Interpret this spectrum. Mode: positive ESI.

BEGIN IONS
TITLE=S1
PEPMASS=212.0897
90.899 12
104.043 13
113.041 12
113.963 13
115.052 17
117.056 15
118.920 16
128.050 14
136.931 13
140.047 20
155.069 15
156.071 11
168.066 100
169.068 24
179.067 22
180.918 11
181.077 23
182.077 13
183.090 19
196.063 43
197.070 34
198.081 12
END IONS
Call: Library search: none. Formula: undetermined. Retention time: 2.4 min.

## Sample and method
Organism: Pseudomonas aeruginosa
Acquired on: maXis
Sample: treatment: no bicarbonate (control); strain: PA14
Project: Bicarbonate and Pseudomonas 3D
